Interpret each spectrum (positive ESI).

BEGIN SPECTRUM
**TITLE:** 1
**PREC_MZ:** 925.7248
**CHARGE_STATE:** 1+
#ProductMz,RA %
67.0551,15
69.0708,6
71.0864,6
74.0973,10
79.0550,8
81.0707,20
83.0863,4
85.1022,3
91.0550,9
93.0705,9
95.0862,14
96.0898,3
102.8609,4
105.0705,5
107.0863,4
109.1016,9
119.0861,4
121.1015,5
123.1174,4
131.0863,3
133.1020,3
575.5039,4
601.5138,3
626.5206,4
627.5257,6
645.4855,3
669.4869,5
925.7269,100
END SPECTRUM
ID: Best ion formula, uncertain: C59H98NaO6+. RT 16.0 min.
Peaks:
- 925.7269 C59H98NaO6+ (precursor)
- 669.4869 C43H66NaO4+
- 645.4855 C41H66NaO4+
- 133.1020 C10H13+
- 131.0863 C10H11+
- 123.1174 C9H15+
- 121.1015 C9H13+
- 119.0861 C9H11+
- 109.1016 C8H13+
- 107.0863 C8H11+
- 105.0705 C8H9+
- 95.0862 C7H11+
- 93.0705 C7H9+
- 91.0550 C7H7+
- 85.1022 C6H13+
- 83.0863 C6H11+
- 81.0707 C6H9+
- 79.0550 C6H7+
- 71.0864 C5H11+
- 69.0708 C5H9+
- 67.0551 C5H7+

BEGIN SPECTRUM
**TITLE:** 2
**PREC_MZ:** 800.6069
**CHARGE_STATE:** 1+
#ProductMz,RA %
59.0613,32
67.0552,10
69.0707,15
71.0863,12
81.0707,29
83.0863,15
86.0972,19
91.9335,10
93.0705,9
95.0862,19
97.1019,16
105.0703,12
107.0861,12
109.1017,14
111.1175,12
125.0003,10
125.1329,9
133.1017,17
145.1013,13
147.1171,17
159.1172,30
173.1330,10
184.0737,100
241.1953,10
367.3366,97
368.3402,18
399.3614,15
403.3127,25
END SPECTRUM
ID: Low-mass fragments fit 159.1172 C12H15+, 133.1017 C10H13+, 125.1329 C9H17+, 111.1175 C8H15+, 109.1017 C8H13+, 107.0861 C8H11+, 105.0703 C8H9+, 97.1019 C7H13+, 95.0862 C7H11+, 93.0705 C7H9+, 86.0972 C5H12N+, 83.0863 C6H11+, 81.0707 C6H9+, 71.0863 C5H11+, 69.0707 C5H9+, 67.0552 C5H7+, 59.0613 C2H7N2+. No formula scored well. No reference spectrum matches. RT 16.0 min.

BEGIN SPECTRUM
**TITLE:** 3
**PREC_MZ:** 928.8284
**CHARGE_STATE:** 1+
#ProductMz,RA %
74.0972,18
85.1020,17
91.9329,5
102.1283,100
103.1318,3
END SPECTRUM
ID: Best ion formula, uncertain: C59H110NO6+. This scan alone may not settle the call. Confidence 0.70. RT 15.8 min.
Peaks:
- 85.1020 C6H13+

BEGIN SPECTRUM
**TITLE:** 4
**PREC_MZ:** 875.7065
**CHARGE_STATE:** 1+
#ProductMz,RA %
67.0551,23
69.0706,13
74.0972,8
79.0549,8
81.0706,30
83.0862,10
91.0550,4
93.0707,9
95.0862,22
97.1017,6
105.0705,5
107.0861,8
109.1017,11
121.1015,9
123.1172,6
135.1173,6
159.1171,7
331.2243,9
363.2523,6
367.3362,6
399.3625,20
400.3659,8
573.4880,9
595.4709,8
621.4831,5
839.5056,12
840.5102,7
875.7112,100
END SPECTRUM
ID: Best ion formula, uncertain: C55H96NaO6+. RT 15.8 min.
Peaks:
- 875.7112 C55H96NaO6+ (precursor)
- 331.2243 C19H32NaO3+
- 159.1171 C12H15+
- 135.1173 C10H15+
- 123.1172 C9H15+
- 121.1015 C9H13+
- 109.1017 C8H13+
- 107.0861 C8H11+
- 105.0705 C8H9+
- 97.1017 C7H13+
- 95.0862 C7H11+
- 93.0707 C7H9+
- 91.0550 C7H7+
- 83.0862 C6H11+
- 81.0706 C6H9+
- 79.0549 C6H7+
- 69.0706 C5H9+
- 67.0551 C5H7+

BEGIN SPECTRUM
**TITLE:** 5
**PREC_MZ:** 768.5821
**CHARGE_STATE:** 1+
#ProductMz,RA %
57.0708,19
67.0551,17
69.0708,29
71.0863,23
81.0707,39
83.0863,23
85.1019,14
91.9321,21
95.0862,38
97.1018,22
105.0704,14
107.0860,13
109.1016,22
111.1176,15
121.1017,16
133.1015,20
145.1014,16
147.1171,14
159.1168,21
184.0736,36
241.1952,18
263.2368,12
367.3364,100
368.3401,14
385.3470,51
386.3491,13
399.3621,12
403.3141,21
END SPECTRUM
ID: Low-mass fragments fit 133.1015 C10H13+, 121.1017 C9H13+, 111.1176 C8H15+, 109.1016 C8H13+, 107.0860 C8H11+, 105.0704 C8H9+, 97.1018 C7H13+, 95.0862 C7H11+, 85.1019 C6H13+, 83.0863 C6H11+, 81.0707 C6H9+, 71.0863 C5H11+, 69.0708 C5H9+, 67.0551 C5H7+, 57.0708 C4H9+. No formula scored well. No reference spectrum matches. RT 15.9 min.

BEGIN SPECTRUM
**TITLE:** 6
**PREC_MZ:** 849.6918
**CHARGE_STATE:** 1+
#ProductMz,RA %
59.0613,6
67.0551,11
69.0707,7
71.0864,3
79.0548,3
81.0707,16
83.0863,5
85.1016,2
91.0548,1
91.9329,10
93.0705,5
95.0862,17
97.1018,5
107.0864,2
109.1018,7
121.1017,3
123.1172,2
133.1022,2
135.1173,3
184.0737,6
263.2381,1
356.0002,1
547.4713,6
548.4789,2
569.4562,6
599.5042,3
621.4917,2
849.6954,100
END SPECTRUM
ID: Low-mass fragments fit 135.1173 C10H15+, 133.1022 C10H13+, 123.1172 C9H15+, 121.1017 C9H13+, 109.1018 C8H13+, 107.0864 C8H11+, 97.1018 C7H13+, 95.0862 C7H11+, 93.0705 C7H9+, 91.0548 C7H7+, 85.1016 C6H13+, 83.0863 C6H11+, 81.0707 C6H9+, 79.0548 C6H7+, 71.0864 C5H11+, 69.0707 C5H9+, 67.0551 C5H7+, 59.0613 C2H7N2+. No formula scored well. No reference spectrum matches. RT 15.9 min.

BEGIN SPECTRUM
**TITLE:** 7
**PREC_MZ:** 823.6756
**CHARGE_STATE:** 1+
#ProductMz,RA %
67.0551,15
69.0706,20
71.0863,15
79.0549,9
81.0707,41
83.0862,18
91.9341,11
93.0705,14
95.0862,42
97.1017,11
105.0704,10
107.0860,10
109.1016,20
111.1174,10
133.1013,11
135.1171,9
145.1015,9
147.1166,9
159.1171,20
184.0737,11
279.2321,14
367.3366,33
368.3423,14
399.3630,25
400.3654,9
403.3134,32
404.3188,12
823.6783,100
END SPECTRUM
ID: Low-mass fragments fit 145.1015 C11H13+, 135.1171 C10H15+, 111.1174 C8H15+, 109.1016 C8H13+, 107.0860 C8H11+, 105.0704 C8H9+, 97.1017 C7H13+, 95.0862 C7H11+, 93.0705 C7H9+, 83.0862 C6H11+, 81.0707 C6H9+, 79.0549 C6H7+, 71.0863 C5H11+, 69.0706 C5H9+, 67.0551 C5H7+. No formula scored well. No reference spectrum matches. RT 15.8 min.

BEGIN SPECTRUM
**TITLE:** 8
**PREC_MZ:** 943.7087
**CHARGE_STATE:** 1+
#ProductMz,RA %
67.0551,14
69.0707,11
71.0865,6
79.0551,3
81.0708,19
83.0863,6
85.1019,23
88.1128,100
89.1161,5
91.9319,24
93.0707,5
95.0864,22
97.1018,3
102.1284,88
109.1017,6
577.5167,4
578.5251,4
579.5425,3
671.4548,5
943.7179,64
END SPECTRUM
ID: Ion formula C59H100KO6+; adduct and structure open. This ion alone may not settle the call. Some main peaks are unassigned, so the spectrum may be mixed. RT 16.1 min.

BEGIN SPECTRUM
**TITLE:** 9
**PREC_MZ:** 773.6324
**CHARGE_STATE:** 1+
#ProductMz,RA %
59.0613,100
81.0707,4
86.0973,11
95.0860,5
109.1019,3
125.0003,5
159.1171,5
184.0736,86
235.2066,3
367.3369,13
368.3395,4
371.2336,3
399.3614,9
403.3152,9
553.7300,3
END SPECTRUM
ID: Low-mass fragments fit 86.0973 C5H12N+, 59.0613 C2H7N2+. No formula scored well. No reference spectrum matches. RT 16.0 min.

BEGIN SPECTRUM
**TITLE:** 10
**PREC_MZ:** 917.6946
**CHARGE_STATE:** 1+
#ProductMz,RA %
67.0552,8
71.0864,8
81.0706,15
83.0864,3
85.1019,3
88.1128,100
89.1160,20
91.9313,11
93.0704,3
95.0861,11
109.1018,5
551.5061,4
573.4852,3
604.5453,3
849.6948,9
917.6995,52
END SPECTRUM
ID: Low-mass fragments fit 95.0861 C7H11+, 88.1128 C5H14N+, 81.0706 C6H9+, 71.0864 C5H11+, 67.0552 C5H7+. No formula scored well. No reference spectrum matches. RT 15.9 min.

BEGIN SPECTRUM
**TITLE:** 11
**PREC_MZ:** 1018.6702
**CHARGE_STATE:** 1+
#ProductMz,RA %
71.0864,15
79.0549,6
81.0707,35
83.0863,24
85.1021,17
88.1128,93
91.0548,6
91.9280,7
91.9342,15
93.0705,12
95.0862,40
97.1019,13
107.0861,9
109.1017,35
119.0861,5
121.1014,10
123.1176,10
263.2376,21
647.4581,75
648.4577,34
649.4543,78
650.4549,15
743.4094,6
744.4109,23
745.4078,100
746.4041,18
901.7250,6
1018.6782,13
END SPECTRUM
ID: Low-mass fragments fit 123.1176 C9H15+, 121.1014 C9H13+, 119.0861 C9H11+, 109.1017 C8H13+, 107.0861 C8H11+, 97.1019 C7H13+, 95.0862 C7H11+, 93.0705 C7H9+, 91.0548 C7H7+, 88.1128 C5H14N+, 85.1021 C6H13+, 83.0863 C6H11+, 81.0707 C6H9+, 79.0549 C6H7+, 71.0864 C5H11+. No formula scored well. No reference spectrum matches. RT 16.1 min.

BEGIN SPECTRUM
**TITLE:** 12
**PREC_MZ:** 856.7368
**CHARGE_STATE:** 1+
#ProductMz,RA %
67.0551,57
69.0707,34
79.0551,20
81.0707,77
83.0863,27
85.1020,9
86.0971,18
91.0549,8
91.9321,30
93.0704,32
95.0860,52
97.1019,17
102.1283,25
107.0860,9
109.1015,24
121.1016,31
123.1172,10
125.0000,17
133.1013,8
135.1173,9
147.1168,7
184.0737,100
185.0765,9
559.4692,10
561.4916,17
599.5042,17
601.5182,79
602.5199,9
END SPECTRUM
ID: Low-mass fragments fit 135.1173 C10H15+, 123.1172 C9H15+, 121.1016 C9H13+, 109.1015 C8H13+, 107.0860 C8H11+, 102.1283 C6H16N+, 97.1019 C7H13+, 95.0860 C7H11+, 93.0704 C7H9+, 91.0549 C7H7+, 86.0971 C5H12N+, 85.1020 C6H13+, 83.0863 C6H11+, 81.0707 C6H9+, 79.0551 C6H7+, 69.0707 C5H9+, 67.0551 C5H7+. No formula scored well. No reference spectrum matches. RT 15.9 min.

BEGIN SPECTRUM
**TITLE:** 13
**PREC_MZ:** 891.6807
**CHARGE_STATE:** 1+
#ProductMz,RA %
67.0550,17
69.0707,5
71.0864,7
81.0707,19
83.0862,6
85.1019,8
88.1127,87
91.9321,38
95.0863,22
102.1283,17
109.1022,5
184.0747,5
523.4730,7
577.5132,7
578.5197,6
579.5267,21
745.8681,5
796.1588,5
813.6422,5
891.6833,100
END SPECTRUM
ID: Best ion formula, uncertain: C53H97KNaO6+. This ion alone may not settle the call. RT 15.9 min.

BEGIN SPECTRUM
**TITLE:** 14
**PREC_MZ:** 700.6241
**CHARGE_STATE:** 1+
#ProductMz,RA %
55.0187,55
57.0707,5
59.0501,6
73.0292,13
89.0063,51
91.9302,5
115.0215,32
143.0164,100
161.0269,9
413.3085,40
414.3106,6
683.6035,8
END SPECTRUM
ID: Best ion formula, uncertain: C42H86NO4S+. Confidence 0.58. RT 16.0 min.
Candidates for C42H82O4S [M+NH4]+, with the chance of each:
- CC(C)CCCCCCCCCCCCCCCOC(=O)CCSCCC(=O)OCCCCCCCCCCCCCCCC(C)C: 0.20
- octadecyl 3-(3-octadecoxy-3-oxopropyl)sulfanylpropanoate, CCCCCCCCCCCCCCCCCCOC(=O)CCSCCC(=O)OCCCCCCCCCCCCCCCCCC: 0.11
- CCCCCCCCC(CCCCCCCC)COC(=O)CCSCCC(=O)OCC(CCCCCCCC)CCCCCCCC: 0.07
- none of these: 0.62
Peaks:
- 683.6035 C42H83O4S+ loss of NH3
- 161.0269 C6H9O3S+
- 143.0164 C6H7O2S+
- 115.0215 C5H7OS+
- 89.0063 C3H5OS+
- 73.0292 C3H5O2+
- 59.0501 C3H7O+
- 57.0707 C4H9+
- 55.0187 C3H3O+

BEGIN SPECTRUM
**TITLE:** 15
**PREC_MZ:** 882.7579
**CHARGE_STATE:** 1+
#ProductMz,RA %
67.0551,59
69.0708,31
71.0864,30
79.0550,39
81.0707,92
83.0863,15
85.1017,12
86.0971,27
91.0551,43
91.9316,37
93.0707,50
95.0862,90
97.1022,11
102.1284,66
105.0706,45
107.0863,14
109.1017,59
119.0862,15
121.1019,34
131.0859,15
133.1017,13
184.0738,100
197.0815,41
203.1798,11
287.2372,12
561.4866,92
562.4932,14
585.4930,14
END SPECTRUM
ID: Low-mass fragments fit 133.1017 C10H13+, 131.0859 C10H11+, 121.1019 C9H13+, 119.0862 C9H11+, 109.1017 C8H13+, 107.0863 C8H11+, 105.0706 C8H9+, 102.1284 C6H16N+, 97.1022 C7H13+, 95.0862 C7H11+, 93.0707 C7H9+, 91.0551 C7H7+, 86.0971 C5H12N+, 85.1017 C6H13+, 83.0863 C6H11+, 81.0707 C6H9+, 79.0550 C6H7+, 71.0864 C5H11+, 69.0708 C5H9+, 67.0551 C5H7+. No formula scored well. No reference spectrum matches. RT 15.9 min.

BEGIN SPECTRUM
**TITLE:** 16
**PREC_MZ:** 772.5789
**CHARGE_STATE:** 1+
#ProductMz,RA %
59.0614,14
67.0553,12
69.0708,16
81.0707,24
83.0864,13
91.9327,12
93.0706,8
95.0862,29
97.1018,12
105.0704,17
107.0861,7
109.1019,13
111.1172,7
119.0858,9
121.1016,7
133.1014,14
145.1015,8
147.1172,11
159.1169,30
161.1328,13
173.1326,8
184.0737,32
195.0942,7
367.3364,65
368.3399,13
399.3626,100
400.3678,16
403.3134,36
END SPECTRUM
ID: Low-mass fragments fit 161.1328 C12H17+, 147.1172 C11H15+, 145.1015 C11H13+, 133.1014 C10H13+, 121.1016 C9H13+, 119.0858 C9H11+, 111.1172 C8H15+, 109.1019 C8H13+, 107.0861 C8H11+, 105.0704 C8H9+, 97.1018 C7H13+, 95.0862 C7H11+, 93.0706 C7H9+, 83.0864 C6H11+, 81.0707 C6H9+, 69.0708 C5H9+, 67.0553 C5H7+, 59.0614 C2H7N2+. No formula scored well. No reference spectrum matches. RT 15.8 min.

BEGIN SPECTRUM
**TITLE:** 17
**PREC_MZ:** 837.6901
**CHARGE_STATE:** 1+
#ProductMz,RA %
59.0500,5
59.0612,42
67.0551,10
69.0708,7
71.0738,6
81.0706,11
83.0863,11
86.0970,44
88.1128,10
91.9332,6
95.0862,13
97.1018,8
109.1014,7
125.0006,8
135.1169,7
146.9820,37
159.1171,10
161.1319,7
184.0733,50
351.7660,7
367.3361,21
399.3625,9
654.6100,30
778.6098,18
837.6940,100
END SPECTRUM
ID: Low-mass fragments fit 109.1014 C8H13+, 97.1018 C7H13+, 95.0862 C7H11+, 88.1128 C5H14N+, 86.0970 C5H12N+, 83.0863 C6H11+, 81.0706 C6H9+, 69.0708 C5H9+, 67.0551 C5H7+, 59.0612 C2H7N2+, 59.0500 C3H7O+. No formula scored well. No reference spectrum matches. RT 16.1 min.

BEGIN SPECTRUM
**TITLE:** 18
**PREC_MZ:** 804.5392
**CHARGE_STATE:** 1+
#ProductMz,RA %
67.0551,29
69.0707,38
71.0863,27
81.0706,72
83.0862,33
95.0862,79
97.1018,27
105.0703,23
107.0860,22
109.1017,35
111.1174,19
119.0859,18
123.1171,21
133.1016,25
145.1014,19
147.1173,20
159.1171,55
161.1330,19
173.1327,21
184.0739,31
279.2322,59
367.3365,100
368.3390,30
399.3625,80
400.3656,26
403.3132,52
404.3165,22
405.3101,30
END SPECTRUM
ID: Low-mass fragments fit 161.1330 C12H17+, 147.1173 C11H15+, 133.1016 C10H13+, 123.1171 C9H15+, 119.0859 C9H11+, 111.1174 C8H15+, 109.1017 C8H13+, 107.0860 C8H11+, 105.0703 C8H9+, 97.1018 C7H13+, 95.0862 C7H11+, 83.0862 C6H11+, 81.0706 C6H9+, 71.0863 C5H11+, 69.0707 C5H9+, 67.0551 C5H7+. No formula scored well. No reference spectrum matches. RT 15.9 min.

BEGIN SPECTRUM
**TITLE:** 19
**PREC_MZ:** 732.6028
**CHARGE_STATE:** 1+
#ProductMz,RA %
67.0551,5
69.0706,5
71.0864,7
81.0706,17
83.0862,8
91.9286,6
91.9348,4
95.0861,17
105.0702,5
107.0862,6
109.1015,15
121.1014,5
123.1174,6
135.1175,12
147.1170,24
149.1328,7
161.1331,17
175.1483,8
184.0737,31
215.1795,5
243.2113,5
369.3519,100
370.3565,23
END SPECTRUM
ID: Low-mass fragments fit 161.1331 C12H17+, 149.1328 C11H17+, 135.1175 C10H15+, 123.1174 C9H15+, 109.1015 C8H13+, 107.0862 C8H11+, 95.0861 C7H11+, 83.0862 C6H11+, 81.0706 C6H9+, 71.0864 C5H11+, 69.0706 C5H9+. No formula scored well. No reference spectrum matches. RT 15.9 min.

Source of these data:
Source: Homo sapiens
MS platform: Q-Exactive
Preparation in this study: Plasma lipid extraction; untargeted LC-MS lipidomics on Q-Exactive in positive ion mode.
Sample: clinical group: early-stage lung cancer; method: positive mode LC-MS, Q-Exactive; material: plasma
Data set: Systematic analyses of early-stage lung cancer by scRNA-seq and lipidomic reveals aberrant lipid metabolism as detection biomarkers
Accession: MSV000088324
